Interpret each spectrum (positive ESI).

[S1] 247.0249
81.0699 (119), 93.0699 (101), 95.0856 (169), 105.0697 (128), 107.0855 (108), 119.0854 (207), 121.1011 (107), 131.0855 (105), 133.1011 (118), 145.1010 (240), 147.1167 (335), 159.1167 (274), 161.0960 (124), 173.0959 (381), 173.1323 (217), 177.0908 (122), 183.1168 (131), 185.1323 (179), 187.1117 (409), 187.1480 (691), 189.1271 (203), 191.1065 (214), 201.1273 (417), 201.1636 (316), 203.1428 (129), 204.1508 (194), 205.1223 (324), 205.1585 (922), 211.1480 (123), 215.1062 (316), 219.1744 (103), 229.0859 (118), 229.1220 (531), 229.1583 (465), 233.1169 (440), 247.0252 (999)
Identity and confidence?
Unknown. RT 16.7 min.

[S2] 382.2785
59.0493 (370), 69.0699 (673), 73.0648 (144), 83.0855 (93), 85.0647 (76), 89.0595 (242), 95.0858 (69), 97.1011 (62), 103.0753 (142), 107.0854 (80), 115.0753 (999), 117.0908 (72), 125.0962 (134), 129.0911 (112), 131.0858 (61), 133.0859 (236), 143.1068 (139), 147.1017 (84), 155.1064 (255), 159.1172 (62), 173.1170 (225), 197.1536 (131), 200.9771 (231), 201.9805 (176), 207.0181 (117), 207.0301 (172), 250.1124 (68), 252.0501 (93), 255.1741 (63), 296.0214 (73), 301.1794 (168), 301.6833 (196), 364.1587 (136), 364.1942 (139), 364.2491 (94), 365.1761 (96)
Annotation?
Ion formula probably C18H40NO7+. This ion alone may not settle the call. Estimated probability 0.74. RT 17.2 min.
Annotated peaks: 59.0493 C3H7O+ | 69.0699 C5H9+ | 73.0648 C4H9O+ | 83.0855 C6H11+ | 85.0647 C5H9O+ | 89.0595 C4H9O2+ | 95.0858 C7H11+ | 97.1011 C7H13+ | 103.0753 C5H11O2+ | 107.0854 C8H11+ | 115.0753 C6H11O2+ | 117.0908 C6H13O2+ | 125.0962 C8H13O+ | 129.0911 C7H13O2+ | 131.0858 C10H11+ | 133.0859 C6H13O3+ | 143.1068 C8H15O2+ | 147.1017 C7H15O3+ | 155.1064 C9H15O2+ | 159.1172 C12H15+ | 173.1170 C9H17O3+ | 197.1536 C12H21O2+ (loss of C6H19NO5)

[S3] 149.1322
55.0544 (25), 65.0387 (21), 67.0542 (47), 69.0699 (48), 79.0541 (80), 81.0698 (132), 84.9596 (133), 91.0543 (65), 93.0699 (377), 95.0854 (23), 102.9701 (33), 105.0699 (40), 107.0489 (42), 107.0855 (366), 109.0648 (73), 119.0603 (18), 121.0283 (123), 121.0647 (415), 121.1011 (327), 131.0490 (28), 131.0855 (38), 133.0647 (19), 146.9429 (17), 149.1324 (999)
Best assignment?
Composition C11H17+; not identified further. Estimated probability 1.00. RT 17.5 min.
Annotated peaks: 55.0544 C4H7+ (loss of C7H10) | 65.0387 C5H5+ (loss of C6H12) | 67.0542 C5H7+ (loss of C6H10) | 69.0699 C5H9+ (loss of C6H8) | 79.0541 C6H7+ (loss of C5H10) | 81.0698 C6H9+ (loss of C5H8) | 91.0543 C7H7+ (loss of C4H10) | 93.0699 C7H9+ (loss of C4H8) | 95.0854 C7H11+ (loss of C4H6) | 105.0699 C8H9+ (loss of C3H8) | 107.0855 C8H11+ (loss of C3H6) | 121.1011 C9H13+ (loss of C2H4) | 149.1324 precursor

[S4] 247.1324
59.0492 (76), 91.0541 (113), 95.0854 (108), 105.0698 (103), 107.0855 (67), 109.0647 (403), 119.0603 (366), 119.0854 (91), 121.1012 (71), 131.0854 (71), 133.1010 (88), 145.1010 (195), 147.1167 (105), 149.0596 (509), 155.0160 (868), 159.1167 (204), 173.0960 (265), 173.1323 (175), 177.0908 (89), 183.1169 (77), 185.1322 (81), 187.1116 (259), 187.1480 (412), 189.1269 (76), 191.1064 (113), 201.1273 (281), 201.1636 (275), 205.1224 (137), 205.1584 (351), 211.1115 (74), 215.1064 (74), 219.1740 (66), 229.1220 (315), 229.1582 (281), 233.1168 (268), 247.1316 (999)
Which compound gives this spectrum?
Composition C15H19O3+; not identified further. Estimated probability 1.00. RT 17.2 min.
Annotated peaks: 59.0492 C3H7O+ (loss of C12H12O2) | 91.0541 C7H7+ (loss of C8H12O3) | 95.0854 C7H11+ (loss of C8H8O3) | 105.0698 C8H9+ (loss of C7H10O3) | 107.0855 C8H11+ (loss of C7H8O3) | 109.0647 C7H9O+ (loss of C8H10O2) | 119.0854 C9H11+ (loss of C6H8O3) | 121.1012 C9H13+ (loss of C6H6O3) | 131.0854 C10H11+ (loss of C5H8O3) | 133.1010 C10H13+ (loss of C5H6O3) | 145.1010 C11H13+ (loss of C4H6O3) | 147.1167 C11H15+ (loss of C4H4O3) | 149.0596 C9H9O2+ (loss of C6H10O) | 159.1167 C12H15+ (loss of C3H4O3) | 173.0960 C12H13O+ (loss of C3H6O2) | 173.1323 C13H17+ (loss of C2H2O3) | 177.0908 C11H13O2+ (loss of C4H6O) | 183.1169 C14H15+ (loss of CH2O2 + H2O) | 185.1322 C14H17+ (loss of CH2O3) | 187.1116 C13H15O+ (loss of C2H4O2) | 189.1269 C13H17O+ (loss of C2H2O2) | 191.1064 C12H15O2+ (loss of C3H4O) | 201.1273 C14H17O+ (loss of CH2O2) | 205.1224 C13H17O2+ (loss of C2H2O) | 211.1115 C15H15O+ (loss of 2 H2O) | 215.1064 C14H15O2+ (loss of CH4O) | 229.1220 C15H17O2+ (loss of H2O) | 233.1168 C14H17O3+ (loss of CH2) | 247.1316 precursor

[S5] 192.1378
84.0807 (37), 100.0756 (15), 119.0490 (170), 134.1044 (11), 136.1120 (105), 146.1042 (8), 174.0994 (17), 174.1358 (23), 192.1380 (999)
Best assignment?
Ion C12H18NO+, likely [M+H]+ of C12H17NO; structure open. This scan alone may not settle the call. Estimated probability 0.87. RT 17.3 min.
Annotated peaks: 84.0807 C5H10N+ (loss of C7H8O) | 100.0756 C5H10NO+ (loss of C7H8) | 119.0490 C8H7O+ (loss of C4H11N) | 136.1120 C9H14N+ (loss of C3H4O) | 192.1380 precursor

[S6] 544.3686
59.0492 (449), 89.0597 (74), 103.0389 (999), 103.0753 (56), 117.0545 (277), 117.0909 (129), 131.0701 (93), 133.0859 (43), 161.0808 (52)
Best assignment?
Ion formula probably C25H54NO11+. Estimated probability 0.66. RT 17.1 min.
Annotated peaks: 59.0492 C3H7O+ | 89.0597 C4H9O2+ | 103.0389 C4H7O3+ | 103.0753 C5H11O2+ | 117.0545 C5H9O3+ | 117.0909 C6H13O2+ | 131.0701 C6H11O3+ | 133.0859 C6H13O3+ | 161.0808 C7H13O4+

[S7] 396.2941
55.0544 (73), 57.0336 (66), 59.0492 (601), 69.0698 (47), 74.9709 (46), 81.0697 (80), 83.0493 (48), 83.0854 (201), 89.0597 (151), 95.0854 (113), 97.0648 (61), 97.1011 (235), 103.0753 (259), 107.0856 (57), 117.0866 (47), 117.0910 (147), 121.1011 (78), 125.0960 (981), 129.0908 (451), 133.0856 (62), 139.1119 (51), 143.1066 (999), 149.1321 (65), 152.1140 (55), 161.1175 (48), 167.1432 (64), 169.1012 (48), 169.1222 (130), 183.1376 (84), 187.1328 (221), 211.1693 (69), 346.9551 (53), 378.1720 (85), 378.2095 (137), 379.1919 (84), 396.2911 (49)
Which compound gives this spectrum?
Low-mass fragments fit 149.1321 C11H17+, 121.1011 C9H13+, 107.0856 C8H11+, 97.1011 C7H13+, 95.0854 C7H11+, 89.0597 C4H9O2+, 83.0854 C6H11+, 81.0697 C6H9+, 59.0492 C3H7O+, 57.0336 C3H5O+, 55.0544 C4H7+. Formula candidates: C19H42NO7+ 0.40. RT 17.7 min.

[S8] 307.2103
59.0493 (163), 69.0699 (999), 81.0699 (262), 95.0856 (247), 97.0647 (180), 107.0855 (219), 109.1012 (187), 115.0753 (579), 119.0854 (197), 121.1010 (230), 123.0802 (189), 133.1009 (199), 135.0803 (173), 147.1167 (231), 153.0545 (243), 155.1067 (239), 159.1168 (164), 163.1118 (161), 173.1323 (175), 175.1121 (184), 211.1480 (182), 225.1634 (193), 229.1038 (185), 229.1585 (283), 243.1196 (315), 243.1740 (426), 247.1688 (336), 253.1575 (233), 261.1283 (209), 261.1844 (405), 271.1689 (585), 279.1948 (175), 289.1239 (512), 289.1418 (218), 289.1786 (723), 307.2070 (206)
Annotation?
Low-mass fragments fit 173.1323 C13H17+, 159.1168 C12H15+, 147.1167 C11H15+, 133.1009 C10H13+, 121.1010 C9H13+, 119.0854 C9H11+, 109.1012 C8H13+, 107.0855 C8H11+, 95.0856 C7H11+, 81.0699 C6H9+, 69.0699 C5H9+, 59.0493 C3H7O+. RT 16.6 min.

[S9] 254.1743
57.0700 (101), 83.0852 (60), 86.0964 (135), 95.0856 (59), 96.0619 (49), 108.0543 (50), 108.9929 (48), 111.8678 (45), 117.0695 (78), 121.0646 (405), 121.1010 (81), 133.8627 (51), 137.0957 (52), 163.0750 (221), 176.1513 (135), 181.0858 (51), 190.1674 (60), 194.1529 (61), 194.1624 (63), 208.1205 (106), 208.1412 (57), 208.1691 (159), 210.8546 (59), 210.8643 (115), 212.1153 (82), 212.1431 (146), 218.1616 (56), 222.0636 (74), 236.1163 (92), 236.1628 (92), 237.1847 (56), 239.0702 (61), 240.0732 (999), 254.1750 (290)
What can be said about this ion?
Precursor loses CH2O2 to 208.1691. Low-mass fragments fit 121.1010 C9H13+, 95.0856 C7H11+, 86.0964 C5H12N+, 83.0852 C6H11+, 57.0700 C4H9+. RT 17.3 min.

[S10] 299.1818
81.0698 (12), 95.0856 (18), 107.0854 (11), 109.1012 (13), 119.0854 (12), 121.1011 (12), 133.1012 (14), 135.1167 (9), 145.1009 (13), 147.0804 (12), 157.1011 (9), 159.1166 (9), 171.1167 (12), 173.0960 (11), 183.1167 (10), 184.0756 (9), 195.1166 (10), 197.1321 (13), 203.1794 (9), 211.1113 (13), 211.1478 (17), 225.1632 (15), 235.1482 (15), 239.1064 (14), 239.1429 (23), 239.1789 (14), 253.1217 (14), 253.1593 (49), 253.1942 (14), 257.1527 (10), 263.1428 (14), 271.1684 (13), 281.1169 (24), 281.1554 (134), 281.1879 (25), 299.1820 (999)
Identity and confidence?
Low-mass fragments fit 171.1167 C13H15+, 159.1166 C12H15+, 157.1011 C12H13+, 145.1009 C11H13+, 135.1167 C10H15+, 133.1012 C10H13+, 121.1011 C9H13+, 119.0854 C9H11+, 109.1012 C8H13+, 107.0854 C8H11+, 95.0856 C7H11+, 81.0698 C6H9+. RT 17.0 min.

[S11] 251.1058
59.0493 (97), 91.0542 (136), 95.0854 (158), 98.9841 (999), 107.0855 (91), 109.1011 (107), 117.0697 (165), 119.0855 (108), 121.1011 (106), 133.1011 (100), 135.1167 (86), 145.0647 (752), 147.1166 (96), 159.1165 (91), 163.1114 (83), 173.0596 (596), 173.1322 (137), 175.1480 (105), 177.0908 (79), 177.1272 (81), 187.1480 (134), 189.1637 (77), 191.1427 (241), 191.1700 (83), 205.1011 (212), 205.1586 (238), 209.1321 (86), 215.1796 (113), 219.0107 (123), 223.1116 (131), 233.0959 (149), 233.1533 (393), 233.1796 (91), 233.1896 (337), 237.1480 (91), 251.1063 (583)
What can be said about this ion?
Precursor loses H2O to 233.0959, CO to 223.1116, CH2O2 to 205.1011, C6H6 to 173.0596. Low-mass fragments fit 173.1322 C13H17+, 159.1165 C12H15+, 147.1166 C11H15+, 133.1011 C10H13+, 121.1011 C9H13+, 119.0855 C9H11+, 117.0697 C9H9+, 109.1011 C8H13+, 107.0855 C8H11+, 95.0854 C7H11+, 91.0542 C7H7+, 59.0493 C3H7O+. RT 17.6 min.

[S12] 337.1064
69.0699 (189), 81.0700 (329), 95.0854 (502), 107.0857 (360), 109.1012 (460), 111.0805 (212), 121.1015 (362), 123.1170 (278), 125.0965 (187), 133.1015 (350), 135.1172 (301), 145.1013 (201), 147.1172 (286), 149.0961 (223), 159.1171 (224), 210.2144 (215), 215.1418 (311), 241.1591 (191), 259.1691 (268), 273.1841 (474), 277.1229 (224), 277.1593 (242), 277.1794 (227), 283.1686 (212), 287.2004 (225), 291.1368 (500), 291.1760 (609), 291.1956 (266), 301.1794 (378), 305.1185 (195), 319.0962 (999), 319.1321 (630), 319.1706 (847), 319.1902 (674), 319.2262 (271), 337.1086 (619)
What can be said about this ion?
Ion formula probably C18H18NaO5+. The call may need more than this one scan. RT 17.3 min.

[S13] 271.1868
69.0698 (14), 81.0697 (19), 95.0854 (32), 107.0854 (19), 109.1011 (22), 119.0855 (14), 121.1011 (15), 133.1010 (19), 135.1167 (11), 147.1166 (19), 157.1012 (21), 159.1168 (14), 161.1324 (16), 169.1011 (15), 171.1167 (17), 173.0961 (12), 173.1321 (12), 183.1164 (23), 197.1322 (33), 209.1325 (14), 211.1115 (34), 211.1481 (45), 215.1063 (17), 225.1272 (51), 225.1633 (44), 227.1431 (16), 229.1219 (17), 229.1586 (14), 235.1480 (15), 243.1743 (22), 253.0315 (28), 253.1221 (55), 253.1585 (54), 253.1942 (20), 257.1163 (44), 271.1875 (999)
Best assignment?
Low-mass fragments fit 69.0698 C5H9+. RT 17.5 min.

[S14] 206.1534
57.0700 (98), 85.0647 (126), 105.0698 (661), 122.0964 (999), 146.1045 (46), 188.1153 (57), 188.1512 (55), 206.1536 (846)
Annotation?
Formula candidates: C13H20NO+ 0.53. If right, neutral C13H19NO, [M+H]+. Under C13H20NO+: fragment formulas: 122.0964 C8H12N+, 105.0698 C8H9+, 85.0647 C5H9O+, 57.0700 C4H9+. RT 16.6 min.

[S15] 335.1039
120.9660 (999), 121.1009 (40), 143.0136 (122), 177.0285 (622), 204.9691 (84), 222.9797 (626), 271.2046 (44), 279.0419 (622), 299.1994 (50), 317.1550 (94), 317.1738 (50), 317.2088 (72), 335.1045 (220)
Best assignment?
Ion formula probably C19H15N2O4+. The call may need more than this one scan. RT 17.8 min.

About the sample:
Mass spectrometer: Q Exactive HF
Preparation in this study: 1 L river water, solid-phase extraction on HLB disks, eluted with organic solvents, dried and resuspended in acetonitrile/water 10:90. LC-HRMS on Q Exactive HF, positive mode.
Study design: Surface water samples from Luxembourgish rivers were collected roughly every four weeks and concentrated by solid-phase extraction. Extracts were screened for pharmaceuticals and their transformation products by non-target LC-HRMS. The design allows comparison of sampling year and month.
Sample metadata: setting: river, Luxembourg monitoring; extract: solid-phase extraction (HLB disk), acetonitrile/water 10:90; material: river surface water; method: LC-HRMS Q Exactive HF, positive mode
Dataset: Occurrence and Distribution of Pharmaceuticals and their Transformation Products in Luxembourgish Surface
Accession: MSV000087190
